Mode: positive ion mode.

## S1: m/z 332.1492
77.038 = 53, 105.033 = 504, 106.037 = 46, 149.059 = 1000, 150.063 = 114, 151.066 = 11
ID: [M+NH4]+ of C18H18O5; probably Diethylene glycol dibenzoate, O=C(OCCOCCOC(=O)c1ccccc1)c1ccccc1 or a near isomer. Class: Benzene and substituted derivatives. (p = 0.88). Elutes at 13.2 min.
Peaks: 77.038 = C6H5+; 105.033 = C7H5O+; 149.059 = C9H9O2+
Possible structures for C18H18O5 [M+NH4]+ (probability): Diethylene glycol dibenzoate, O=C(OCCOCCOC(=O)c1ccccc1)c1ccccc1: 0.48; none of these: 0.52

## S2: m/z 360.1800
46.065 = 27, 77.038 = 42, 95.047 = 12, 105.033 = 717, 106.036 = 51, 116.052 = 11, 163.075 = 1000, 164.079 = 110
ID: [M+NH4]+ of C20H22O5; probably Di(propylene glycol) dibenzoate, CC(COCC(C)OC(=O)c1ccccc1)OC(=O)c1ccccc1 or a near isomer. Class: Benzene and substituted derivatives. (p = 0.83). Elutes at 13.3 min.
Peaks: 77.038 = C6H5+; 105.033 = C7H5O+; 163.075 = C10H11O2+
Possible structures for C20H22O5 [M+NH4]+ (probability): Di(propylene glycol) dibenzoate, CC(COCC(C)OC(=O)c1ccccc1)OC(=O)c1ccccc1: 0.31; 2-(2-benzoyloxypropoxy)propyl benzoate, CC(COC(=O)c1ccccc1)OCC(C)OC(=O)c1ccccc1: 0.14; 2-(1-benzoyloxypropan-2-yloxy)propyl benzoate, CC(COC(=O)c1ccccc1)OC(C)COC(=O)c1ccccc1: 0.06; 3-(3-benzoyloxypropoxy)propyl benzoate, O=C(OCCCOCCCOC(=O)c1ccccc1)c1ccccc1: 0.04; none of these: 0.45

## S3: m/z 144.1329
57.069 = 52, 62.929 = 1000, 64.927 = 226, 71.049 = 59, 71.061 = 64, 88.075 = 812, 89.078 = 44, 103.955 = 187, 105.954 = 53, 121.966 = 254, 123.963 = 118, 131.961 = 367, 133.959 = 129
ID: No formula scored well. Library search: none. Elutes at 13.4 min.

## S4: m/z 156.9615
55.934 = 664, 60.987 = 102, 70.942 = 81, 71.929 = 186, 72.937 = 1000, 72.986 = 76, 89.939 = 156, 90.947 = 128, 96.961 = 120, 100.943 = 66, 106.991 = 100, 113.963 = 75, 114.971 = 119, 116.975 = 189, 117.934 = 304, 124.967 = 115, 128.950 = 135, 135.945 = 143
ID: Likely inorganic or metal-containing ion. (p = 0.80). Elutes at 15.7 min.

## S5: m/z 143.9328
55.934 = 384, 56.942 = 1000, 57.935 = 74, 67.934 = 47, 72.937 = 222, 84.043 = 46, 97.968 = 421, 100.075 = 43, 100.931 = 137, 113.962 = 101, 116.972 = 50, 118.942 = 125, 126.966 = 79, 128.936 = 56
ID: Likely inorganic or metal-containing ion. (p = 0.80). Elutes at 15.9 min.

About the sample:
Species: Mus musculus
Mass spectrometer: impact II
Method: reversed-phase C18, positive mode, Impact II QTOF
Title: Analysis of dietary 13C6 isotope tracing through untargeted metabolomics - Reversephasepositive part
Tags: Kidney
